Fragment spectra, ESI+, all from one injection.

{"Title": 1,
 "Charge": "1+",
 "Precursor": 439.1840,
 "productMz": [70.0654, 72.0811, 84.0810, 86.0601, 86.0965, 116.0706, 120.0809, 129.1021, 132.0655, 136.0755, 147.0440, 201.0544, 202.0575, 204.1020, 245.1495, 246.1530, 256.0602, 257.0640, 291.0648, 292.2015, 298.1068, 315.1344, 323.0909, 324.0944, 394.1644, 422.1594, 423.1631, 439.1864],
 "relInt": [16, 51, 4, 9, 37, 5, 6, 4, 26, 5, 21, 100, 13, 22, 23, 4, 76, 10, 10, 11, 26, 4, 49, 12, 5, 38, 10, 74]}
Ion C24H27N2O6+, likely [M+H]+ of C24H26N2O6; structure open. Confidence 0.84. Observed at 145 s.
Peak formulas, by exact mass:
  439.1864 C24H27N2O6+ precursor
  422.1594 C24H24NO6+
  394.1644 C23H24NO5+
  323.0909 C19H15O5+
  315.1344 C17H19N2O4+
  298.1068 C17H16NO4+
  291.0648 C18H11O4+
  256.0602 C14H10NO4+
  204.1020 C12H14NO2+
  201.0544 C12H9O3+
  147.0440 C9H7O2+
  136.0755 C8H10NO+
  132.0655 C5H10NO3+
  120.0809 C8H10N+
  116.0706 C5H10NO2+
  86.0965 C5H12N+
  86.0601 C4H8NO+
  72.0811 C4H10N+
  70.0654 C4H8N+

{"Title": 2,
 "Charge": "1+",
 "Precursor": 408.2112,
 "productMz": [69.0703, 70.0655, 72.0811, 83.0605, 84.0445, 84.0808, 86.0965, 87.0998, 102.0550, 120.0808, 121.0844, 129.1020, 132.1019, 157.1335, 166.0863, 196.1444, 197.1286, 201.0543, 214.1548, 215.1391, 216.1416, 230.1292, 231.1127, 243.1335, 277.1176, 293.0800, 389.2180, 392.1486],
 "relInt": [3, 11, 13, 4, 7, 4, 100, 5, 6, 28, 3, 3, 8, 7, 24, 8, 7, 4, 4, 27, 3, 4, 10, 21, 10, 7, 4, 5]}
[M+H]+ of C20H29N3O6; a weak lead is Ile-Glu-Phe, CCC(C)C(N)C(=O)NC(CCC(=O)O)C(=O)NC(Cc1ccccc1)C(=O)O or something close to it. Confidence 0.52. Observed at 145 s.
Chance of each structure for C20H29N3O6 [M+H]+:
  0.34 Ile-Glu-Phe, CCC(C)C(N)C(=O)NC(CCC(=O)O)C(=O)NC(Cc1ccccc1)C(=O)O
  0.09 Leu-Glu-Phe, CC(C)CC(N)C(=O)NC(CCC(=O)O)C(=O)NC(Cc1ccccc1)C(=O)O
  0.04 Glu-Ile-Phe, CCC(C)C(NC(=O)C(N)CCC(=O)O)C(=O)NC(Cc1ccccc1)C(=O)O
  0.53 not listed
Peak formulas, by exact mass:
  277.1176 C14H17N2O4+
  243.1335 C11H19N2O4+
  231.1127 C13H15N2O2+
  215.1391 C10H19N2O3+
  197.1286 C10H17N2O2+
  196.1444 C10H18N3O+
  166.0863 C9H12NO2+
  157.1335 C8H17N2O+
  132.1019 C6H14NO2+
  120.0808 C8H10N+
  102.0550 C4H8NO2+
  86.0965 C5H12N+
  84.0445 C4H6NO+
  83.0605 C4H7N2+
  72.0811 C4H10N+
  70.0655 C4H8N+

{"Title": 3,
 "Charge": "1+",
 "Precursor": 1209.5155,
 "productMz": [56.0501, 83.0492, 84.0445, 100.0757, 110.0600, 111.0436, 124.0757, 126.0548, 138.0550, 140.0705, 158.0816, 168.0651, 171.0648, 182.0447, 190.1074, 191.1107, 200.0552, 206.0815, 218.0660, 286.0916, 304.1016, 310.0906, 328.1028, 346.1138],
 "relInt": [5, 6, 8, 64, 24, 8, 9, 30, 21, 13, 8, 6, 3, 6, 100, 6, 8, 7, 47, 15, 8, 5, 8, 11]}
Fragments with one fitting formula: 158.0816 C7H12NO3+, 84.0445 C4H6NO+, 56.0501 C3H6N+. No confident formula. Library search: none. Observed at 143 s.

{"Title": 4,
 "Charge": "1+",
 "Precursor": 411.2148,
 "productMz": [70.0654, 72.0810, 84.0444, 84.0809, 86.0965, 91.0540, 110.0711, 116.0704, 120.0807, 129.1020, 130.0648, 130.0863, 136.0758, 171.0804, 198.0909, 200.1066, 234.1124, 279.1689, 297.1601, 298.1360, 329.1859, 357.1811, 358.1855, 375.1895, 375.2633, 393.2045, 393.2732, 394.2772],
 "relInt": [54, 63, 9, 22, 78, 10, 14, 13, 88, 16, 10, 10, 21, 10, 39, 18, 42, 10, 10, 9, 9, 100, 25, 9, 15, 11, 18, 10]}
Best ion formula, uncertain: C20H31N2O7+. This scan alone may not settle the call. Confidence 0.83. Observed at 142 s.
Peak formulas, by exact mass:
  393.2045 C20H29N2O6+
  375.1895 C20H27N2O5+
  357.1811 C20H25N2O4+
  329.1859 C19H25N2O3+
  297.1601 C18H21N2O2+
  279.1689 C15H23N2O3+
  234.1124 C13H16NO3+
  200.1066 C13H14NO+
  198.0909 C13H12NO+
  171.0804 C12H11O+
  136.0758 C8H10NO+
  130.0863 C6H12NO2+
  130.0648 C9H8N+
  129.1020 C6H13N2O+
  120.0807 C8H10N+
  116.0704 C5H10NO2+
  91.0540 C7H7+
  86.0965 C5H12N+
  84.0809 C5H10N+
  84.0444 C4H6NO+
  72.0810 C4H10N+
  70.0654 C4H8N+

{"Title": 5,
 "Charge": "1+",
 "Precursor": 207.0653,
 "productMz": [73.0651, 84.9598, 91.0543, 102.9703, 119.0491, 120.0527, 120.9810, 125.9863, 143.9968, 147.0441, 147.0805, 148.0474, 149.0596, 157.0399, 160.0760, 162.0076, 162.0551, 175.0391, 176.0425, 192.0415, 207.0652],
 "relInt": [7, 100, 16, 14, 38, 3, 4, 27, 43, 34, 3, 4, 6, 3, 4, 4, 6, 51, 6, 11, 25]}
[M+H-H2O]+ of C11H12O5; best candidate, uncertain: Sinapic acid, COc1cc(C=CC(=O)O)cc(OC)c1O. Much of the strong signal is not assigned to this ion. Observed at 147 s.

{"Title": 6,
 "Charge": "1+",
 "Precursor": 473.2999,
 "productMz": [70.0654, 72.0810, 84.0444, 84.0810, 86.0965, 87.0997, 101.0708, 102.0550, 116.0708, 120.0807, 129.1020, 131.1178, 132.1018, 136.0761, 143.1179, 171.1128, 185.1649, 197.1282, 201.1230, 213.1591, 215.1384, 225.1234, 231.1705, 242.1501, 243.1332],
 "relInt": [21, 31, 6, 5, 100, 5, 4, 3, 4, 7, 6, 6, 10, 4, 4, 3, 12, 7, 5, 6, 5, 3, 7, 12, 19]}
Best ion formula, uncertain: C22H41N4O7+. Confidence 0.76. Observed at 147 s.
Peak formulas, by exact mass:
  243.1332 C11H19N2O4+
  242.1501 C11H20N3O3+
  231.1705 C11H23N2O3+
  215.1384 C10H19N2O3+
  213.1591 C11H21N2O2+
  201.1230 C9H17N2O3+
  197.1282 C10H17N2O2+
  185.1649 C10H21N2O+
  132.1018 C6H14NO2+
  131.1178 C6H15N2O+
  129.1020 C6H13N2O+
  120.0807 C8H10N+
  116.0708 C5H10NO2+
  86.0965 C5H12N+
  84.0810 C5H10N+
  84.0444 C4H6NO+
  72.0810 C4H10N+
  70.0654 C4H8N+

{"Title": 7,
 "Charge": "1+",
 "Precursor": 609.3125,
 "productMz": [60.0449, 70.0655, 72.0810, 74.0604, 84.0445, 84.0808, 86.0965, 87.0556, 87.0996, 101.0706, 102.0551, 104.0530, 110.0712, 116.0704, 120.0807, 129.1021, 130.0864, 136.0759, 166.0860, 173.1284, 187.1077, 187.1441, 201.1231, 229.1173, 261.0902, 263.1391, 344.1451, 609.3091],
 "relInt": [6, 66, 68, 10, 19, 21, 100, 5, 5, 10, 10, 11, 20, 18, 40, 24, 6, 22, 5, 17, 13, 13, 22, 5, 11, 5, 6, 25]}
Best ion formula, uncertain: C29H45N4O10+. This scan alone may not settle the call. Confidence 0.71. Observed at 146 s.
Peak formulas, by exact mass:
  609.3091 C29H45N4O10+ precursor
  344.1451 C14H22N3O7+
  263.1391 C14H19N2O3+
  261.0902 C18H13O2+
  229.1173 C10H17N2O4+
  201.1231 C9H17N2O3+
  187.1441 C9H19N2O2+
  187.1077 C8H15N2O3+
  173.1284 C8H17N2O2+
  166.0860 C9H12NO2+
  136.0759 C8H10NO+
  130.0864 C6H12NO2+
  129.1021 C6H13N2O+
  120.0807 C8H10N+
  116.0704 C5H10NO2+
  110.0712 C5H8N3+
  102.0551 C4H8NO2+
  101.0706 C4H9N2O+
  87.0556 C3H7N2O+
  86.0965 C5H12N+
  84.0808 C5H10N+
  84.0445 C4H6NO+
  74.0604 C3H8NO+
  72.0810 C4H10N+
  70.0655 C4H8N+
  60.0449 C2H6NO+

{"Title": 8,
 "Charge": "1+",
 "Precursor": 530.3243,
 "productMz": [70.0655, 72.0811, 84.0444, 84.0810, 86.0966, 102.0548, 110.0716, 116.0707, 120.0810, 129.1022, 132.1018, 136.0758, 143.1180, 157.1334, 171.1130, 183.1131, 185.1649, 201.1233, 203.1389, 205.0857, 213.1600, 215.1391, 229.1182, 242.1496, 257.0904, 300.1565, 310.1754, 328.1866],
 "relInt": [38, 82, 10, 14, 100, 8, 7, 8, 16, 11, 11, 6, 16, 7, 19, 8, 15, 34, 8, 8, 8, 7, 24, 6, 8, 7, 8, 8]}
Fragments with one fitting formula: 120.0810 C8H10N+, 116.0707 C5H10NO2+, 102.0548 C4H8NO2+, 86.0966 C5H12N+, 84.0810 C5H10N+, 84.0444 C4H6NO+, 72.0811 C4H10N+, 70.0655 C4H8N+. No confident formula. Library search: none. Observed at 143 s.

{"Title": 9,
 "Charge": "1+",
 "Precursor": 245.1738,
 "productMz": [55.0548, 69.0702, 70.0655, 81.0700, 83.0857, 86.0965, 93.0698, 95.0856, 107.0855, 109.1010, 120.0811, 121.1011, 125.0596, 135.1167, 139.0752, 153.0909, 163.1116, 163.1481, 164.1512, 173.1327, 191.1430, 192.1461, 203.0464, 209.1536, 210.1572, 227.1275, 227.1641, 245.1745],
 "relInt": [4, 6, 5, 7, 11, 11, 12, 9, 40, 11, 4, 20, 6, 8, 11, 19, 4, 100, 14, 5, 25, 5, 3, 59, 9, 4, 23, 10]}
Losses from the precursor: H2O to 227.1641, 2 H2O to 209.1536, 3 H2O to 191.1430. Fragments with one fitting formula: 109.1010 C8H13+, 95.0856 C7H11+, 86.0965 C5H12N+, 83.0857 C6H11+, 81.0700 C6H9+, 70.0655 C4H8N+, 69.0702 C5H9+. No confident formula. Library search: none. Observed at 146 s.

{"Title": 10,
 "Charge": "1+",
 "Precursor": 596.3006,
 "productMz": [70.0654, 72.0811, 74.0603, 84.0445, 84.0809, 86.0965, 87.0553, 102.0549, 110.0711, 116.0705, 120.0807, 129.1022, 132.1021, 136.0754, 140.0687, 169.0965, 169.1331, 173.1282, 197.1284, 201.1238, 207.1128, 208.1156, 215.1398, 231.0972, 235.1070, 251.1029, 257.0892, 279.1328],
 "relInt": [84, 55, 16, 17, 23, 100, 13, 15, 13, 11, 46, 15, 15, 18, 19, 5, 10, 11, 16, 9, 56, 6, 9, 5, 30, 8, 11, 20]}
Fragments with one fitting formula: 120.0807 C8H10N+, 116.0705 C5H10NO2+, 102.0549 C4H8NO2+, 87.0553 C3H7N2O+, 86.0965 C5H12N+, 84.0809 C5H10N+, 84.0445 C4H6NO+, 74.0603 C3H8NO+, 72.0811 C4H10N+, 70.0654 C4H8N+. No confident formula. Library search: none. Observed at 146 s.

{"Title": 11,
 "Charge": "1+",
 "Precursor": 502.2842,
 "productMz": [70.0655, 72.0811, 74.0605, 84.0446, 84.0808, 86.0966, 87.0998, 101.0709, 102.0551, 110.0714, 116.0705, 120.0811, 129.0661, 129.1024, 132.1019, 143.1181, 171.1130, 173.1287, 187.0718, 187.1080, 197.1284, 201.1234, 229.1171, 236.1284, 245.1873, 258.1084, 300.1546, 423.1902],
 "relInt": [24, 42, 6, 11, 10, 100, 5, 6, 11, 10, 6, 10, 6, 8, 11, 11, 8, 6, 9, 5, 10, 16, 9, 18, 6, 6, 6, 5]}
Best ion formula, uncertain: C22H40N5O8+. Confidence 0.68. Observed at 143 s.
Peak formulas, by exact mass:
  300.1546 C13H22N3O5+
  258.1084 C10H16N3O5+
  245.1873 C12H25N2O3+
  236.1284 C13H18NO3+
  201.1234 C9H17N2O3+
  197.1284 C10H17N2O2+
  187.1080 C8H15N2O3+
  187.0718 C7H11N2O4+
  173.1287 C8H17N2O2+
  171.1130 C8H15N2O2+
  143.1181 C7H15N2O+
  132.1019 C6H14NO2+
  129.1024 C6H13N2O+
  129.0661 C5H9N2O2+
  120.0811 C8H10N+
  116.0705 C5H10NO2+
  110.0714 C5H8N3+
  102.0551 C4H8NO2+
  101.0709 C4H9N2O+
  86.0966 C5H12N+
  84.0808 C5H10N+
  84.0446 C4H6NO+
  74.0605 C3H8NO+
  72.0811 C4H10N+
  70.0655 C4H8N+

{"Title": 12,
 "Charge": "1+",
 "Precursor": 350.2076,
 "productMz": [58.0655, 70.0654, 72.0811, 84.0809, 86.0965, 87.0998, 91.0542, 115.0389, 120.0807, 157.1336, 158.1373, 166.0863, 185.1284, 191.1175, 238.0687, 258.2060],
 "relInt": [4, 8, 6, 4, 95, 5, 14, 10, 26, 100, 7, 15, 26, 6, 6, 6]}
Likely Ile-Ala-Phe, CCC(C)C(N)C(=O)NC(C)C(=O)NC(Cc1ccccc1)C(=O)O or a close isomer (C18H27N3O4, [M+H]+). Likely class: Polypeptides. Confidence 0.70. Observed at 145 s.
Chance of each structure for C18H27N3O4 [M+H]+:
  0.70 Ile-Ala-Phe, CCC(C)C(N)C(=O)NC(C)C(=O)NC(Cc1ccccc1)C(=O)O
  0.06 Leu-Ala-Phe, CC(C)CC(N)C(=O)NC(C)C(=O)NC(Cc1ccccc1)C(=O)O
  0.24 not listed
Peak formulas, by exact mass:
  191.1175 C11H15N2O+
  185.1284 C9H17N2O2+
  166.0863 C9H12NO2+
  157.1336 C8H17N2O+
  120.0807 C8H10N+
  115.0389 C5H7O3+
  91.0542 C7H7+
  86.0965 C5H12N+
  84.0809 C5H10N+
  72.0811 C4H10N+
  70.0654 C4H8N+

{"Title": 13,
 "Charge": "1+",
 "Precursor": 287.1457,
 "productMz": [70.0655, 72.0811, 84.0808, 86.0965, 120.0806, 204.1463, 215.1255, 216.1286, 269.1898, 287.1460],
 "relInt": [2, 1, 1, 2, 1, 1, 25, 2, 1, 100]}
Ion C12H24NaO6+, likely [M+Na]+ of C12H24O6; structure open. Likely class: Carboxylic acids and derivatives. Confidence 0.75. Observed at 147 s.
Chance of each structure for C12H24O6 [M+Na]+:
  0.41 3-[2-[2-(2-propoxyethoxy)ethoxy]ethoxy]propanoic acid, CCCOCCOCCOCCOCCC(=O)O
  0.04 CC(O)COC(C)COC(C)COC(C)C(=O)O (in silico)
  0.55 not listed
Peak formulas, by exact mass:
  287.1460 C12H24NaO6+ precursor
  215.1255 C9H20NaO4+

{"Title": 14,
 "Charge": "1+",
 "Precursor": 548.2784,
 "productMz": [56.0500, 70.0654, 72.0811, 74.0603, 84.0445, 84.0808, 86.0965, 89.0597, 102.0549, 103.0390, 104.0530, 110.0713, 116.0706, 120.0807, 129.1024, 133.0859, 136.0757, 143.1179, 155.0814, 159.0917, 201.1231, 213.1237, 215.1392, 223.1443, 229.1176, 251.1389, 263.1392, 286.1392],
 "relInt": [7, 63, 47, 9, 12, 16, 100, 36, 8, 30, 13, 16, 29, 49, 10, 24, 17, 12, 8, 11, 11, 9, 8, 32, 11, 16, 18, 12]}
Fragments with one fitting formula: 159.0917 C10H11N2+, 120.0807 C8H10N+, 116.0706 C5H10NO2+, 103.0390 C4H7O3+, 102.0549 C4H8NO2+, 89.0597 C4H9O2+, 86.0965 C5H12N+, 84.0808 C5H10N+, 84.0445 C4H6NO+, 74.0603 C3H8NO+, 72.0811 C4H10N+, 70.0654 C4H8N+, 56.0500 C3H6N+. No confident formula. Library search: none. Observed at 146 s.

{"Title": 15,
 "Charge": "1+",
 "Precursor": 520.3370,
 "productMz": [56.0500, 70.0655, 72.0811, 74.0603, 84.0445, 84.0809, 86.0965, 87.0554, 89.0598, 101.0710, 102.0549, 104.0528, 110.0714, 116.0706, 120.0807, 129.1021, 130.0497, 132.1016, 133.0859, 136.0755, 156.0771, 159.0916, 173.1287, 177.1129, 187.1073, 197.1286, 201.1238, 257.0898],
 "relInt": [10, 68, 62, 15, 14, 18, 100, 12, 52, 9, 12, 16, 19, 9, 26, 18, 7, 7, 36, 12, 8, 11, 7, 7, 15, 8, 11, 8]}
Best ion formula, uncertain: C22H50NO12+. Confidence 0.81. Observed at 144 s.
Peak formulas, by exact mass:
  177.1129 C8H17O4+
  133.0859 C6H13O3+
  89.0598 C4H9O2+

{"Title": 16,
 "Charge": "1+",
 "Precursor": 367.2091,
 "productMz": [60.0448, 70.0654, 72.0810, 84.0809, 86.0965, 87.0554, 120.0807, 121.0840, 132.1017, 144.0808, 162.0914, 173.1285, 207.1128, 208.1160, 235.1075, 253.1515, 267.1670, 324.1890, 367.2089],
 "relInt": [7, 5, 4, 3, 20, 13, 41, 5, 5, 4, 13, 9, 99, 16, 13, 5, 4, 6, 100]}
Fragments with one fitting formula: 120.0807 C8H10N+, 87.0554 C3H7N2O+, 86.0965 C5H12N+, 60.0448 C2H6NO+. No confident formula. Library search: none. Observed at 147 s.

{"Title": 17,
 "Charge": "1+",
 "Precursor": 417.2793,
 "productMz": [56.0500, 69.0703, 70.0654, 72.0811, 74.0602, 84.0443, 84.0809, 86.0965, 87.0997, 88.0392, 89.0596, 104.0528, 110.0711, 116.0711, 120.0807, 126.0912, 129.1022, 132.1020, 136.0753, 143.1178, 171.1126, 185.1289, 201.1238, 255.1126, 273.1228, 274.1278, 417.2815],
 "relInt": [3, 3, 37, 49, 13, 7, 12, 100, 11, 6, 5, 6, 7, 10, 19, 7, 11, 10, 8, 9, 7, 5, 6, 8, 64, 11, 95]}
Fragments with one fitting formula: 120.0807 C8H10N+, 116.0711 C5H10NO2+, 89.0596 C4H9O2+, 88.0392 C3H6NO2+, 86.0965 C5H12N+, 84.0809 C5H10N+, 84.0443 C4H6NO+, 74.0602 C3H8NO+, 72.0811 C4H10N+, 70.0654 C4H8N+. No confident formula. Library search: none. Observed at 148 s.

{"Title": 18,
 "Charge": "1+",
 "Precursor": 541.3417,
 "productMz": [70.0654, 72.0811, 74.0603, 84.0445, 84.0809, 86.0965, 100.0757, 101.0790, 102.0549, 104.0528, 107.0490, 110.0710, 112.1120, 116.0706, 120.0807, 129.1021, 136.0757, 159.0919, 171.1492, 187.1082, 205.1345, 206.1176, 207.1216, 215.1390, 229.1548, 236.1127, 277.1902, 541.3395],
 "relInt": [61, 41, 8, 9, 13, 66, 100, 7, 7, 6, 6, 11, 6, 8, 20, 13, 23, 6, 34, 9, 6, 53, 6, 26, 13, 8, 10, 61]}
Best ion formula, uncertain: C30H45N4O5+. This scan alone may not settle the call. Confidence 0.79. Observed at 144 s.
Peak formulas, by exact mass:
  541.3395 C30H45N4O5+ precursor
  277.1902 C16H25N2O2+
  229.1548 C11H21N2O3+
  215.1390 C10H19N2O3+
  206.1176 C12H16NO2+
  205.1345 C12H17N2O+
  187.1082 C8H15N2O3+
  171.1492 C9H19N2O+
  159.0919 C10H11N2+
  136.0757 C8H10NO+
  129.1021 C6H13N2O+
  120.0807 C8H10N+
  116.0706 C5H10NO2+
  112.1120 C7H14N+
  110.0710 C5H8N3+
  107.0490 C7H7O+
  102.0549 C4H8NO2+
  100.0757 C5H10NO+
  86.0965 C5H12N+
  84.0809 C5H10N+
  84.0445 C4H6NO+
  74.0603 C3H8NO+
  72.0811 C4H10N+
  70.0654 C4H8N+

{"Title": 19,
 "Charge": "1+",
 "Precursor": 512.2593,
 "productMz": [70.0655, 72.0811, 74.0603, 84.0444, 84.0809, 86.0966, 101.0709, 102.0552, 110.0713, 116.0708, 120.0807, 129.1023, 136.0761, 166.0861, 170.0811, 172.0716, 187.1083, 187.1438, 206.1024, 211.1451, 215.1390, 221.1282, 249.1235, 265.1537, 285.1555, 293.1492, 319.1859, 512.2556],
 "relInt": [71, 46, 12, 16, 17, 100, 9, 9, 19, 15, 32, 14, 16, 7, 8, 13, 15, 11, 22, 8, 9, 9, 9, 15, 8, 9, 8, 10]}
Fragments with one fitting formula: 136.0761 C8H10NO+, 120.0807 C8H10N+, 116.0708 C5H10NO2+, 102.0552 C4H8NO2+, 101.0709 C4H9N2O+, 86.0966 C5H12N+, 84.0809 C5H10N+, 84.0444 C4H6NO+, 74.0603 C3H8NO+, 72.0811 C4H10N+, 70.0655 C4H8N+. No confident formula. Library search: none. Observed at 142 s.

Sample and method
Sample origin: Mus musculus
Mass spectrometer: Q Exactive
Strain: C57BL/6N
Method: C18 UHPLC, Q Exactive, positive mode
Material: feces
Project: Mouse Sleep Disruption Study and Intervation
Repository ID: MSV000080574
